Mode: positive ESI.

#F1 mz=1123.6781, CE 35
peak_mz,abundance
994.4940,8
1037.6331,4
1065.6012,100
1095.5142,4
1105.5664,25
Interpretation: [M+Na]+ of C60H92N8O11; a weak lead is Aureobasidin A, CCC(C)C1NC(=O)C2CCCN2C(=O)C(Cc2ccccc2)N(C)C(=O)C(Cc2ccccc2)NC(=O)C(C(C)C)N(C)C(=O)C(C(C)CC)OC(=O)C(C(C)(C)O)N(C)C(=O)C(CC(C)C)NC(=O)C(C(C)C)N(C)C1=O or something close to it. This scan alone may not settle the call. Elutes at 2767 s.
Fragment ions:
- m/z 1065.6012 C56H82N8NaO11+ (loss of C4H10)
Chance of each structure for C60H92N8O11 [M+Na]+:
- Aureobasidin A, CCC(C)C1NC(=O)C2CCCN2C(=O)C(Cc2ccccc2)N(C)C(=O)C(Cc2ccccc2)NC(=O)C(C(C)C)N(C)C(=O)C(C(C)CC)OC(=O)C(C(C)(C)O)N(C)C(=O)C(CC(C)C)NC(=O)C(C(C)C)N(C)C1=O: 0.14
- not listed: 0.86

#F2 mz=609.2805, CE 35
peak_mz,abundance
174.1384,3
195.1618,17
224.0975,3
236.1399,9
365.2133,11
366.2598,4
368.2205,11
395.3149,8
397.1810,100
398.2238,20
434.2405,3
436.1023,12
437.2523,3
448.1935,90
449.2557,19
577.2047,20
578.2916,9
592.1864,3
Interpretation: Tentatively Reserpine, COC(=O)C1C2CC3c4[nH]c5cc(OC)ccc5c4CCN3CC2CC(OC(=O)c2cc(OC)c(OC)c(OC)c2)C1OC (C33H40N2O9, [M+H]+). This scan alone may not settle the call. Elutes at 2764 s.
Fragment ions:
- m/z 365.2133 C24H29O3+
- m/z 368.2205 C23H30NO3+
- m/z 397.1810 C27H25O3+
- m/z 436.1023 C23H18NO8+
Chance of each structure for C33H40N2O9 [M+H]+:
- Reserpine, COC(=O)C1C2CC3c4[nH]c5cc(OC)ccc5c4CCN3CC2CC(OC(=O)c2cc(OC)c(OC)c(OC)c2)C1OC: 0.50
- Methoserpidine, COC(=O)C1C2CC3c4[nH]c5ccc(OC)cc5c4CCN3CC2CC(OC(=O)c2cc(OC)c(OC)c(OC)c2)C1OC: 0.19
- COc1ccc2c3c([nH]c2c1)C1CC2C(CC(OC(=O)c4cc(OC)c(OC)c(OC)c4)C(OC)C2OC(C)=O)CN1CC3: 0.03
- not listed: 0.28

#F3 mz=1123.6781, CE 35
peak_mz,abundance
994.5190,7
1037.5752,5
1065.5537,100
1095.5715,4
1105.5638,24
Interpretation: Tentative composition C60H92N8NaO11+. This scan alone may not settle the call. Much of the strong signal is not assigned to this ion. Elutes at 2755 s.

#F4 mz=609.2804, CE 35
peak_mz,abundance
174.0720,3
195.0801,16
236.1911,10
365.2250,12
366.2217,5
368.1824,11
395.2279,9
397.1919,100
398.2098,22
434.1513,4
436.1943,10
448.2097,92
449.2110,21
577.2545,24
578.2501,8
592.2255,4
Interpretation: Tentatively Reserpine, COC(=O)C1C2CC3c4[nH]c5cc(OC)ccc5c4CCN3CC2CC(OC(=O)c2cc(OC)c(OC)c(OC)c2)C1OC (C33H40N2O9, [M+H]+). This scan alone may not settle the call. Elutes at 2758 s.
Fragment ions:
- m/z 195.0801 C14H11O+
- m/z 366.2217 C27H28N+
- m/z 398.2098 C27H28NO2+
- m/z 436.1943 C22H30NO8+
- m/z 448.2097 C27H30NO5+
- m/z 577.2545 C32H37N2O8+ (loss of CH4O)
Chance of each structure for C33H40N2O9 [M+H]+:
- Reserpine, COC(=O)C1C2CC3c4[nH]c5cc(OC)ccc5c4CCN3CC2CC(OC(=O)c2cc(OC)c(OC)c(OC)c2)C1OC: 0.56
- Methoserpidine, COC(=O)C1C2CC3c4[nH]c5ccc(OC)cc5c4CCN3CC2CC(OC(=O)c2cc(OC)c(OC)c(OC)c2)C1OC: 0.07
- not listed: 0.37

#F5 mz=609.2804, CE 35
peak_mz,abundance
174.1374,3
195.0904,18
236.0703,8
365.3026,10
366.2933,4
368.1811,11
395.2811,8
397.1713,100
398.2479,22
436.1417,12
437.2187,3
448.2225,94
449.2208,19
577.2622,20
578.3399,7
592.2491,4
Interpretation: Tentatively Reserpine, COC(=O)C1C2CC3c4[nH]c5cc(OC)ccc5c4CCN3CC2CC(OC(=O)c2cc(OC)c(OC)c(OC)c2)C1OC (C33H40N2O9, [M+H]+). This scan alone may not settle the call. Elutes at 2759 s.
Fragment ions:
- m/z 195.0904 C13H11N2+
- m/z 236.0703 C15H10NO2+
- m/z 398.2479 C28H32NO+
- m/z 436.1417 C24H22NO7+
Chance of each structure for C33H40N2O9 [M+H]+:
- Reserpine, COC(=O)C1C2CC3c4[nH]c5cc(OC)ccc5c4CCN3CC2CC(OC(=O)c2cc(OC)c(OC)c(OC)c2)C1OC: 0.58
- Methoserpidine, COC(=O)C1C2CC3c4[nH]c5ccc(OC)cc5c4CCN3CC2CC(OC(=O)c2cc(OC)c(OC)c(OC)c2)C1OC: 0.21
- not listed: 0.21

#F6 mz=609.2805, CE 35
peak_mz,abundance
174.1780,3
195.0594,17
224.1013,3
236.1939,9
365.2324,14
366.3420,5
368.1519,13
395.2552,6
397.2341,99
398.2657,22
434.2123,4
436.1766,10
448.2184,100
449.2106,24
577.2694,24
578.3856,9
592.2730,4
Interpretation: Tentatively Reserpine, COC(=O)C1C2CC3c4[nH]c5cc(OC)ccc5c4CCN3CC2CC(OC(=O)c2cc(OC)c(OC)c(OC)c2)C1OC (C33H40N2O9, [M+H]+). This scan alone may not settle the call. Elutes at 2773 s.
Fragment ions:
- m/z 195.0594 C5H11N2O6+
- m/z 365.2324 C21H33O5+
- m/z 434.2123 C30H28NO2+
- m/z 436.1766 C25H26NO6+
Chance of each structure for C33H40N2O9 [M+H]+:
- Reserpine, COC(=O)C1C2CC3c4[nH]c5cc(OC)ccc5c4CCN3CC2CC(OC(=O)c2cc(OC)c(OC)c(OC)c2)C1OC: 0.52
- Methoserpidine, COC(=O)C1C2CC3c4[nH]c5ccc(OC)cc5c4CCN3CC2CC(OC(=O)c2cc(OC)c(OC)c(OC)c2)C1OC: 0.15
- not listed: 0.33

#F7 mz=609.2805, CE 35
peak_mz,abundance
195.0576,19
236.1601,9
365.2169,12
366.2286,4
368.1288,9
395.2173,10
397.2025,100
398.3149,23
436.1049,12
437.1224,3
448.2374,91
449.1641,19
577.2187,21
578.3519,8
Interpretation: Tentatively Reserpine, COC(=O)C1C2CC3c4[nH]c5cc(OC)ccc5c4CCN3CC2CC(OC(=O)c2cc(OC)c(OC)c(OC)c2)C1OC (C33H40N2O9, [M+H]+). This scan alone may not settle the call. Elutes at 2761 s.
Fragment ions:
- m/z 365.2169 C17H33O8+
- m/z 395.2173 C20H31N2O6+
- m/z 397.2025 C24H29O5+
- m/z 436.1049 C23H18NO8+
Chance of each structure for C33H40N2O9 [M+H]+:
- Reserpine, COC(=O)C1C2CC3c4[nH]c5cc(OC)ccc5c4CCN3CC2CC(OC(=O)c2cc(OC)c(OC)c(OC)c2)C1OC: 0.57
- Methoserpidine, COC(=O)C1C2CC3c4[nH]c5ccc(OC)cc5c4CCN3CC2CC(OC(=O)c2cc(OC)c(OC)c(OC)c2)C1OC: 0.04
- not listed: 0.39

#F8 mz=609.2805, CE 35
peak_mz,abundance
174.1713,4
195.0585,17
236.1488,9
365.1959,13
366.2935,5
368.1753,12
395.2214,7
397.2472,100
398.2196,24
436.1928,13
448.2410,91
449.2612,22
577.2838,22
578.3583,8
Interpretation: Tentatively Reserpine, COC(=O)C1C2CC3c4[nH]c5cc(OC)ccc5c4CCN3CC2CC(OC(=O)c2cc(OC)c(OC)c(OC)c2)C1OC (C33H40N2O9, [M+H]+). This scan alone may not settle the call. Elutes at 2756 s.
Fragment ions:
- m/z 236.1488 C10H22NO5+
- m/z 365.1959 C20H29O6+
- m/z 397.2472 C24H33N2O3+
- m/z 398.2196 C20H32NO7+
- m/z 436.1928 C22H30NO8+
Chance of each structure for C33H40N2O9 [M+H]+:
- Reserpine, COC(=O)C1C2CC3c4[nH]c5cc(OC)ccc5c4CCN3CC2CC(OC(=O)c2cc(OC)c(OC)c(OC)c2)C1OC: 0.57
- Methoserpidine, COC(=O)C1C2CC3c4[nH]c5ccc(OC)cc5c4CCN3CC2CC(OC(=O)c2cc(OC)c(OC)c(OC)c2)C1OC: 0.07
- not listed: 0.36

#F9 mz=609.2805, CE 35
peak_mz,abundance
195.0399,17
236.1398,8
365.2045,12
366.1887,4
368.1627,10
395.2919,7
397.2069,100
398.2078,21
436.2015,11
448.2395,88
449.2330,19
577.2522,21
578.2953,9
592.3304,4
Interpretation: [M+H]+ of C33H40N2O9; a weak lead is Reserpine, COC(=O)C1C2CC3c4[nH]c5cc(OC)ccc5c4CCN3CC2CC(OC(=O)c2cc(OC)c(OC)c(OC)c2)C1OC or something close to it. Elutes at 2767 s.
Fragment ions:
- m/z 195.0399 C8H7N2O4+
- m/z 368.1627 C25H22NO2+
- m/z 449.2330 C28H33O5+
- m/z 577.2522 C32H37N2O8+ (loss of CH4O)
Chance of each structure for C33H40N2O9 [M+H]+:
- Reserpine, COC(=O)C1C2CC3c4[nH]c5cc(OC)ccc5c4CCN3CC2CC(OC(=O)c2cc(OC)c(OC)c(OC)c2)C1OC: 0.32
- Methoserpidine, COC(=O)C1C2CC3c4[nH]c5ccc(OC)cc5c4CCN3CC2CC(OC(=O)c2cc(OC)c(OC)c(OC)c2)C1OC: 0.10
- not listed: 0.58

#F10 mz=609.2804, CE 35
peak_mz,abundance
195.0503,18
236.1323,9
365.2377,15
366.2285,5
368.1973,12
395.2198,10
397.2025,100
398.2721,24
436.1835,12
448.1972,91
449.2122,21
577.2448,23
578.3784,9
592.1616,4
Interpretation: Tentatively Reserpine, COC(=O)C1C2CC3c4[nH]c5cc(OC)ccc5c4CCN3CC2CC(OC(=O)c2cc(OC)c(OC)c(OC)c2)C1OC (C33H40N2O9, [M+H]+). Elutes at 2762 s.
Fragment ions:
- m/z 195.0503 C6H11O7+
- m/z 366.2285 C20H32NO5+
- m/z 397.2025 C24H29O5+
- m/z 448.1972 C23H30NO8+
- m/z 449.2122 C31H29O3+
Chance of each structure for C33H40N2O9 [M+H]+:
- Reserpine, COC(=O)C1C2CC3c4[nH]c5cc(OC)ccc5c4CCN3CC2CC(OC(=O)c2cc(OC)c(OC)c(OC)c2)C1OC: 0.62
- Methoserpidine, COC(=O)C1C2CC3c4[nH]c5ccc(OC)cc5c4CCN3CC2CC(OC(=O)c2cc(OC)c(OC)c(OC)c2)C1OC: 0.26
- not listed: 0.12

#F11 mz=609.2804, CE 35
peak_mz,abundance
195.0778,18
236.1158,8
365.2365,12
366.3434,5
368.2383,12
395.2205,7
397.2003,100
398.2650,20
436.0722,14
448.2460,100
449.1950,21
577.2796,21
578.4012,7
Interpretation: Tentatively Reserpine, COC(=O)C1C2CC3c4[nH]c5cc(OC)ccc5c4CCN3CC2CC(OC(=O)c2cc(OC)c(OC)c(OC)c2)C1OC (C33H40N2O9, [M+H]+). This scan alone may not settle the call. Elutes at 2771 s.
Fragment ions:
- m/z 195.0778 C9H11N2O3+
- m/z 368.2383 C27H30N+
- m/z 448.2460 C28H34NO4+
Chance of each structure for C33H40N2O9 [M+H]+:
- Reserpine, COC(=O)C1C2CC3c4[nH]c5cc(OC)ccc5c4CCN3CC2CC(OC(=O)c2cc(OC)c(OC)c(OC)c2)C1OC: 0.52
- Methoserpidine, COC(=O)C1C2CC3c4[nH]c5ccc(OC)cc5c4CCN3CC2CC(OC(=O)c2cc(OC)c(OC)c(OC)c2)C1OC: 0.15
- not listed: 0.33

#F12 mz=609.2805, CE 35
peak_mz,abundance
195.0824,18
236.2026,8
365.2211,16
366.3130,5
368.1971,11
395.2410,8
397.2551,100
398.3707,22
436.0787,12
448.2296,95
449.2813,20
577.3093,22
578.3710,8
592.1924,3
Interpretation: Tentative composition C33H41N2O9+. This scan alone may not settle the call. Elutes at 2755 s.
Fragment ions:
- m/z 195.0824 C14H11O+
- m/z 236.2026 C15H26NO+
- m/z 365.2211 C23H29N2O2+
- m/z 449.2813 C28H37N2O3+

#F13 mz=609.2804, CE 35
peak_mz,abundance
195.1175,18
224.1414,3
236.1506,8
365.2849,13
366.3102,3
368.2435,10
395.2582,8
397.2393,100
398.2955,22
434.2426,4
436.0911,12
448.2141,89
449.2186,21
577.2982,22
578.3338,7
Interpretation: Tentatively Reserpine, COC(=O)C1C2CC3c4[nH]c5cc(OC)ccc5c4CCN3CC2CC(OC(=O)c2cc(OC)c(OC)c(OC)c2)C1OC (C33H40N2O9, [M+H]+). This scan alone may not settle the call. Elutes at 2770 s.
Fragment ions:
- m/z 195.1175 C15H15+
- m/z 236.1506 C10H22NO5+
- m/z 365.2849 C26H37O+
- m/z 368.2435 C20H34NO5+
- m/z 395.2582 C26H35O3+
- m/z 448.2141 C27H30NO5+
Chance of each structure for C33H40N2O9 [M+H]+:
- Reserpine, COC(=O)C1C2CC3c4[nH]c5cc(OC)ccc5c4CCN3CC2CC(OC(=O)c2cc(OC)c(OC)c(OC)c2)C1OC: 0.52
- Methoserpidine, COC(=O)C1C2CC3c4[nH]c5ccc(OC)cc5c4CCN3CC2CC(OC(=O)c2cc(OC)c(OC)c(OC)c2)C1OC: 0.15
- not listed: 0.33

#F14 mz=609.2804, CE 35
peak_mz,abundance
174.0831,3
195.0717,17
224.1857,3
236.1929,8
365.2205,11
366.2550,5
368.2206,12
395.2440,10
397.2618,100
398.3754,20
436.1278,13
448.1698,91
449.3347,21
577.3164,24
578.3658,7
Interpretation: Tentatively Reserpine, COC(=O)C1C2CC3c4[nH]c5cc(OC)ccc5c4CCN3CC2CC(OC(=O)c2cc(OC)c(OC)c(OC)c2)C1OC (C33H40N2O9, [M+H]+). This scan alone may not settle the call. Elutes at 2768 s.
Fragment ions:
- m/z 368.2206 C23H30NO3+
- m/z 395.2440 C22H35O6+
Chance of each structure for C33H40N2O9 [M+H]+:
- Reserpine, COC(=O)C1C2CC3c4[nH]c5cc(OC)ccc5c4CCN3CC2CC(OC(=O)c2cc(OC)c(OC)c(OC)c2)C1OC: 0.57
- Methoserpidine, COC(=O)C1C2CC3c4[nH]c5ccc(OC)cc5c4CCN3CC2CC(OC(=O)c2cc(OC)c(OC)c(OC)c2)C1OC: 0.07
- not listed: 0.36

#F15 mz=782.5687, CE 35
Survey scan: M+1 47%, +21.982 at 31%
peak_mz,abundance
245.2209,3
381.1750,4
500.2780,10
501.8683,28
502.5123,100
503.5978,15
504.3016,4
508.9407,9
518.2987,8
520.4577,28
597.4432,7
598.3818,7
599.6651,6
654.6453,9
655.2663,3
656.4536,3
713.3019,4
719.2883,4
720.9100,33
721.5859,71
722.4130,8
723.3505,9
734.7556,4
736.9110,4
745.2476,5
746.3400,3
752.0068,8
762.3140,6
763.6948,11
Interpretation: Tentative composition C44H81NO8P+. Elutes at 2773 s.

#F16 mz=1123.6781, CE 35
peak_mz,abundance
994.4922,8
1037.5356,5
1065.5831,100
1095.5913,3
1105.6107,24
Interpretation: Tentative composition C60H92N8NaO11+. This scan alone may not settle the call. Much of the strong signal is not assigned to this ion. Elutes at 2759 s.

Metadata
Species named by the depositors: Cucurbita maxima
Acquired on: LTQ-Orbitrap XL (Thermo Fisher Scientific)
Sample: organism: Cucurbita maxima; treatment: raw; tissue: fruit; isolate: KDRI2022_SE67_CM0001
Data set: LC-MS analysis of boiled squash
Accession: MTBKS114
